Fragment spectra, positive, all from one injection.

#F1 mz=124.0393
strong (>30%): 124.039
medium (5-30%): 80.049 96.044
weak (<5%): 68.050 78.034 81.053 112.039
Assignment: Likely nicotinic acid, O=C(O)c1cccnc1 or a close isomer (C6H5NO2, [M+H]+). Class: Pyridines and derivatives. Elutes at 58 s.
Assigned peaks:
  124.039 C6H6NO2+ (precursor)
  96.044 C5H6NO+
  80.049 C5H6N+
  78.034 C5H4N+
  68.050 C4H6N+
Possible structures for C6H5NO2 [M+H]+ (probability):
  nicotinic acid, O=C(O)c1cccnc1: 38%
  Isonicotinic acid, O=C(O)c1ccncc1: 7%
  1,4-dihydrofuro[3,4-b]pyrrol-6-one, O=C1OCc2cc[nH]c21: 3%
  none of these: 52%

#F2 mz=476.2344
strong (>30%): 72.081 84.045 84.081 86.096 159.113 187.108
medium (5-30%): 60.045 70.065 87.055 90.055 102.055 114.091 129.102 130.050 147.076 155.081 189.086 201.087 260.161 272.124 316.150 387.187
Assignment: C19H34N5O9+; most likely C19H33N5O9 as [M+H]+. No structure assigned. This scan alone may not settle the call. Elutes at 58 s.
Assigned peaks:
  387.187 C16H27N4O7+
  316.150 C13H22N3O6+
  272.124 C11H18N3O5+
  260.161 C11H22N3O4+
  201.087 C8H13N2O4+
  189.086 C7H13N2O4+
  187.108 C8H15N2O3+
  159.113 C7H15N2O2+
  155.081 C7H11N2O2+
  147.076 C5H11N2O3+
  130.050 C5H8NO3+
  129.102 C6H13N2O+
  114.091 C6H12NO+
  102.055 C4H8NO2+
  90.055 C3H8NO2+
  87.055 C3H7N2O+
  86.096 C5H12N+
  84.081 C5H10N+
  84.045 C4H6NO+
  72.081 C4H10N+
  70.065 C4H8N+
  60.045 C2H6NO+

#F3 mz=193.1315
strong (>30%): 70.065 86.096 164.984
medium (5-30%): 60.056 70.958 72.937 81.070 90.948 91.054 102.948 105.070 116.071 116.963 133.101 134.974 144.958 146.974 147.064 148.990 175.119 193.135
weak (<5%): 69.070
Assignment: Ion formula probably C9H18N2NaO+. This ion alone may not settle the call. Much of the strong signal is not assigned to this ion. Elutes at 59 s.

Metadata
Mass spectrometer: Q Exactive
Preparation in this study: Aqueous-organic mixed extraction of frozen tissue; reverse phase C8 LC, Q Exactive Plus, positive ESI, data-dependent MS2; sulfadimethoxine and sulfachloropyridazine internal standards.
This injection: run type: pooled QC; method: reverse phase C8, positive ESI, Q Exactive Plus, ddMS2
Dataset: Mice GIMap Large-Intestine Positive
